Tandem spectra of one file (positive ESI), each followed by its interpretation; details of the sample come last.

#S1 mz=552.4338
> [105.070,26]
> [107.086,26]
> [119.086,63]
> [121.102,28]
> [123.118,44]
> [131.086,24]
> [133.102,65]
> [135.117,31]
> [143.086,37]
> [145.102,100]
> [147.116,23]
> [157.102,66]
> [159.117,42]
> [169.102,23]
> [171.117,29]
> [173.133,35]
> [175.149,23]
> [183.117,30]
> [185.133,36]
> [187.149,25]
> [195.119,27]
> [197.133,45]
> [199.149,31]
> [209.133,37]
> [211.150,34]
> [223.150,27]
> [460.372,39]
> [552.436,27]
Small ions: 173.133 C13H17+, 169.102 C13H13+, 159.117 C12H15+, 157.102 C12H13+, 145.102 C11H13+, 143.086 C11H11+, 135.117 C10H15+, 133.102 C10H13+, 131.086 C10H11+, 123.118 C9H15+, 121.102 C9H13+, 119.086 C9H11+, 107.086 C8H11+, 105.070 C8H9+. Formula: undetermined. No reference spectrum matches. Retention time: 11.2 min.

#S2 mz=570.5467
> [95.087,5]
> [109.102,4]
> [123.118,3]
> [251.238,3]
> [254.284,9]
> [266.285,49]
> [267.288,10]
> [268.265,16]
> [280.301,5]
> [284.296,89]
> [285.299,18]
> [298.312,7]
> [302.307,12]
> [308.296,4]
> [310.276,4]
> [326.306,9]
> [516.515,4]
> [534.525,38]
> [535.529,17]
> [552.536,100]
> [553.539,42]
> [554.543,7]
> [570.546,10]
Tentatively the lipid Cer 35:0;O3 (C35H71NO4, [M+H]+). Estimated probability 0.52. Retention time: 11.2 min.
Peak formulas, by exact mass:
95.087 = C7H11+
109.102 = C8H13+
254.284 = C17H36N+
266.285 = C18H36N+
268.265 = C17H34NO+
280.301 = C19H38N+
284.296 = C18H38NO+
298.312 = C19H40NO+
302.307 = C18H40NO2+
326.306 = C20H40NO2+
534.525 = C35H68NO2+
552.536 = C35H70NO3+
570.546 = C35H72NO4+ (precursor)

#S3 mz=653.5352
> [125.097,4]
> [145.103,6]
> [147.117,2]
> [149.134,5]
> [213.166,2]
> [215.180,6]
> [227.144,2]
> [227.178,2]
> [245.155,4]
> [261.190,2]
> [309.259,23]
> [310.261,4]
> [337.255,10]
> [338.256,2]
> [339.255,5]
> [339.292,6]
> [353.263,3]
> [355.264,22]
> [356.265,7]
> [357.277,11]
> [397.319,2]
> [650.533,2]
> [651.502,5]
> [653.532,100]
Small ions: 149.134 C11H17+, 147.117 C11H15+. Formula: undetermined. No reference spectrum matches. Retention time: 11.4 min.

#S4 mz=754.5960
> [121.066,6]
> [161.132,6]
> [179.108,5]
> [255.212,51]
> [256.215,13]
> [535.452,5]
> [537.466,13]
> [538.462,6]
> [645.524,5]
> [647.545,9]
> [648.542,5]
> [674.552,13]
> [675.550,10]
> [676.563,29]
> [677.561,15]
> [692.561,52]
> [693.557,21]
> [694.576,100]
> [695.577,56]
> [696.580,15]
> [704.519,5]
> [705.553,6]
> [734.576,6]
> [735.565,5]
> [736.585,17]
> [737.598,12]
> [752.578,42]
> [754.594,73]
Losses from the precursor: C2H4O2 to 694.576. Small ions: 121.066 C8H9O+. Formula: undetermined. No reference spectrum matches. Retention time: 12.5 min.

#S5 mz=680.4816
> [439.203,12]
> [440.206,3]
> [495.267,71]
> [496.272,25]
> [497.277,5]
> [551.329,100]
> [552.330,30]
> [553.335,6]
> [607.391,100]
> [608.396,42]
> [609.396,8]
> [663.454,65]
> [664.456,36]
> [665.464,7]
Best ion formula, uncertain: C42H67NO4P+. Retention time: 11.8 min.

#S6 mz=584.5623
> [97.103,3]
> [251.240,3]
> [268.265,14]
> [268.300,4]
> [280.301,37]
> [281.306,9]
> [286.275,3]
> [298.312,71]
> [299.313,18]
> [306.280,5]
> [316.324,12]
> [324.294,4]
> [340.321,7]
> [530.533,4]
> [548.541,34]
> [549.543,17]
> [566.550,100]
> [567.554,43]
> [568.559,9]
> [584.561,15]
The ion is C36H74NO4+. Retention time: 11.4 min.

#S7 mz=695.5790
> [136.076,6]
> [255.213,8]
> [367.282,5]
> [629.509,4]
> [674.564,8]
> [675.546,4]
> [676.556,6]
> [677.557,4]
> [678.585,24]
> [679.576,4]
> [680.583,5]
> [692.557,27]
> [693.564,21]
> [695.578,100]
Likely inorganic or metal-containing ion. Estimated probability 0.80. Retention time: 12.4 min.

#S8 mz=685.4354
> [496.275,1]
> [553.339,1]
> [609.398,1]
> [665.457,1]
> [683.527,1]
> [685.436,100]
Best ion formula, uncertain: C42H63NaO4P+. Another ion of the same compound would help confirm this. Retention time: 11.8 min.

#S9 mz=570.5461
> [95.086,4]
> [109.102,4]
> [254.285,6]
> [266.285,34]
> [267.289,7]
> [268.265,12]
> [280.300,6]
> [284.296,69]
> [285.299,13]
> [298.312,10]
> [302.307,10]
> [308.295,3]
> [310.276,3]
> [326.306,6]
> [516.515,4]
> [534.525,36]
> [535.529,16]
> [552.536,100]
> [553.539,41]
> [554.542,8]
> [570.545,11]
Tentatively the lipid Cer 35:0;O3 (C35H71NO4, [M+H]+). Estimated probability 0.52. Retention time: 11.1 min.
Peak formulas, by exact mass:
109.102 = C8H13+
254.285 = C17H36N+
266.285 = C18H36N+
268.265 = C17H34NO+
280.300 = C19H38N+
284.296 = C18H38NO+
298.312 = C19H40NO+
302.307 = C18H40NO2+
326.306 = C20H40NO2+
516.515 = C35H66NO+
534.525 = C35H68NO2+
552.536 = C35H70NO3+
570.545 = C35H72NO4+ (precursor)

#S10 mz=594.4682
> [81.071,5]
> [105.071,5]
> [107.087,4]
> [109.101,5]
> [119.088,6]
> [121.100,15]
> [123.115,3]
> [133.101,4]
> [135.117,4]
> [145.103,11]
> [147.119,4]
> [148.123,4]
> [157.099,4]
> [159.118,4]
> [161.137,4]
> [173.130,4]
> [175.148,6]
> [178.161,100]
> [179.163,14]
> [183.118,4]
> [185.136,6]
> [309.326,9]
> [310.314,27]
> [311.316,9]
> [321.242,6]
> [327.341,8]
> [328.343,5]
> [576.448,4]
Small ions: 145.103 C11H13+, 105.071 C8H9+, 81.071 C6H9+. Formula: undetermined. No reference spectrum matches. Retention time: 11.9 min.

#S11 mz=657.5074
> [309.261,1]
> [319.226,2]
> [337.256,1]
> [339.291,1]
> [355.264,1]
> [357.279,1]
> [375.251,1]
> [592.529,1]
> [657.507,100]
Best ion formula, uncertain: C39H70NaO6+. Retention time: 11.2 min.
Peak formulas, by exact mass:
309.261 = C23H33+
319.226 = C18H32NaO3+
337.256 = C24H33O+
375.251 = C21H36NaO4+
657.507 = C39H70NaO6+ (precursor)

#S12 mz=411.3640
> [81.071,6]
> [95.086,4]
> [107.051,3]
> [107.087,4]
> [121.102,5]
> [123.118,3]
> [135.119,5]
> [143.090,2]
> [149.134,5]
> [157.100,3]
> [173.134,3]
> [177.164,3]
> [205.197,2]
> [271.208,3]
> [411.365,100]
Best ion formula, uncertain: C29H47O+. Estimated probability 0.76. Retention time: 11.2 min.
Peak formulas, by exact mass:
81.071 = C6H9+
95.086 = C7H11+
121.102 = C9H13+
123.118 = C9H15+
149.134 = C11H17+
173.134 = C13H17+
177.164 = C13H21+
205.197 = C15H25+
271.208 = C19H27O+
411.365 = C29H47O+ (precursor)

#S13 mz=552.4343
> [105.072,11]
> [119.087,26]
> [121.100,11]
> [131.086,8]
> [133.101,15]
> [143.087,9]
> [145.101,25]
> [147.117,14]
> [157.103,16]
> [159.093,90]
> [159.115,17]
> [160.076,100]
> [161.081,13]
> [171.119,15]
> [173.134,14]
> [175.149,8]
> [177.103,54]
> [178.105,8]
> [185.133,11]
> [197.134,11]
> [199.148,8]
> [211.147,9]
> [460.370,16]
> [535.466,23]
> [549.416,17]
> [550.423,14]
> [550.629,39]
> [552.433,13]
Small ions: 173.134 C13H17+, 159.093 C10H11N2+, 157.103 C12H13+, 147.117 C11H15+, 143.087 C11H11+, 133.101 C10H13+, 131.086 C10H11+, 119.087 C9H11+. Formula: undetermined. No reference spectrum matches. Retention time: 11.2 min.

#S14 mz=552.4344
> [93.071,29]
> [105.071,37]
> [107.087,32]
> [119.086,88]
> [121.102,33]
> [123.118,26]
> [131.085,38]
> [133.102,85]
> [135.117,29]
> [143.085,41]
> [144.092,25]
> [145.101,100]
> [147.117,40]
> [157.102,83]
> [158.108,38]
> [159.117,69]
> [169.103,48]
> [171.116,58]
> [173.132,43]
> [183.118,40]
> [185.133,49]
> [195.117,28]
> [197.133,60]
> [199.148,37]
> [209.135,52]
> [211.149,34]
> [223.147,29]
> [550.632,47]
Small ions: 169.103 C13H13+, 159.117 C12H15+, 157.102 C12H13+, 145.101 C11H13+, 133.102 C10H13+, 123.118 C9H15+, 121.102 C9H13+, 119.086 C9H11+, 107.087 C8H11+, 105.071 C8H9+, 93.071 C7H9+. Formula: undetermined. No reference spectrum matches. Retention time: 11.1 min.

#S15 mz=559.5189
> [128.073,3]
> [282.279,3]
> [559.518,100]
Tentatively N-[2-(hexadecanoylamino)ethyl]hexadecanamide, CCCCCCCCCCCCCCCC(=O)NCCNC(=O)CCCCCCCCCCCCCCC or a related isomer (C34H68N2O2, [M+Na]+). Likely class: Fatty Acyls. Another ion of the same compound would help confirm this. Estimated probability 0.62. Retention time: 12.0 min.
Peak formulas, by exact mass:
282.279 = C18H36NO+
559.518 = C34H68N2NaO2+ (precursor)

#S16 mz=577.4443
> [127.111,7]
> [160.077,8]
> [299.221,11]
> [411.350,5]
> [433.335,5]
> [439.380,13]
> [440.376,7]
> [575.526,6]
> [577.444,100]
The ion is C33H62NaO6+. This scan alone may not settle the call. Retention time: 11.8 min.

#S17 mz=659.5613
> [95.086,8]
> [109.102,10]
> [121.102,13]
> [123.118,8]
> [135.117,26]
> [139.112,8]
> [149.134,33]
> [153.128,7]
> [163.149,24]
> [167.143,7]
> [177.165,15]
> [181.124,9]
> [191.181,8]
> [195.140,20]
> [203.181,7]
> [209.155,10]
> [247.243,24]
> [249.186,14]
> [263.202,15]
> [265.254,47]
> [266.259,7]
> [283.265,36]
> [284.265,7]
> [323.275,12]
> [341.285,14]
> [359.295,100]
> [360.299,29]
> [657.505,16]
Ion C42H75O5+, likely [M+H]+ of C42H74O5; structure open. Likely class: Steroids and steroid derivatives. Estimated probability 0.86. Retention time: 11.3 min.
Peak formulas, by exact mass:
95.086 = C7H11+
109.102 = C8H13+
121.102 = C9H13+
123.118 = C9H15+
135.117 = C10H15+
139.112 = C9H15O+
149.134 = C11H17+
153.128 = C10H17O+
163.149 = C12H19+
177.165 = C13H21+
181.124 = C11H17O2+
191.181 = C14H23+
195.140 = C12H19O2+
203.181 = C15H23+
209.155 = C13H21O2+
247.243 = C18H31+
249.186 = C16H25O2+
263.202 = C17H27O2+
265.254 = C18H33O+
283.265 = C18H35O2+
323.275 = C24H35+
341.285 = C24H37O+
359.295 = C24H39O2+

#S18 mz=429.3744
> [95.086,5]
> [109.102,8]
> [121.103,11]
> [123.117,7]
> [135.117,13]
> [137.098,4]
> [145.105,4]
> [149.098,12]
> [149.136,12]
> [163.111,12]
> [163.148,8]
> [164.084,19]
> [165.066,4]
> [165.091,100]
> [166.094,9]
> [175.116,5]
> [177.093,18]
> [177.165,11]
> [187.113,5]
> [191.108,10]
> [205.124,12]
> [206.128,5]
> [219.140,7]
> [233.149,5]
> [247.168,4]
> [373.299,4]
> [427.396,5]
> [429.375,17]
Tentatively C=C(C)C(CCC(C)CCCC(C)C)CCC1(C)CCc2c(C)c(O)c(C)c(C)c2O1 or a related isomer (C29H48O2, [M+H]+). Likely class: Prenol lipids. Estimated probability 0.51. Retention time: 11.2 min.
Peak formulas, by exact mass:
95.086 = C7H11+
109.102 = C8H13+
121.103 = C9H13+
123.117 = C9H15+
135.117 = C10H15+
149.098 = C10H13O+
164.084 = C10H12O2+•
165.091 = C10H13O2+
177.093 = C11H13O2+
177.165 = C13H21+
187.113 = C13H15O+
191.108 = C12H15O2+
205.124 = C13H17O2+
219.140 = C14H19O2+
429.375 = C29H49O2+ (precursor)
Chance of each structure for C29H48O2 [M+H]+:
C=C(C)CCCC(C)CCCC(C)CCCC1(C)CCc2c(C)c(O)c(C)c(C)c2O1 0.30
Cc1c(C)c2c(c(C)c1O)CCC(C)(CCCC(C)CCCC(C)CCC1CC1C)O2 0.05
C=C(C)C(CCC(C)CCCC(C)C)CCC1(C)CCc2c(C)c(O)c(C)c(C)c2O1 0.05
none of these 0.60

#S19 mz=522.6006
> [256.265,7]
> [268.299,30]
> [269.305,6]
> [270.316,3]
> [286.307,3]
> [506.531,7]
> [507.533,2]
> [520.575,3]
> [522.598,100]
Best ion formula, uncertain: C36H76N+. This scan alone may not settle the call. Retention time: 12.2 min.

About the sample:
Source given for the study: food metagenome
Instrument: maXis
Preparation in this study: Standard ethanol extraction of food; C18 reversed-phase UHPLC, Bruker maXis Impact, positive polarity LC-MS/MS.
Method: C18 RP-UHPLC, positive polarity, maXis Impact
Extract: ethanol
Material: food
Data set: GFOP - Food - Plate9 complex
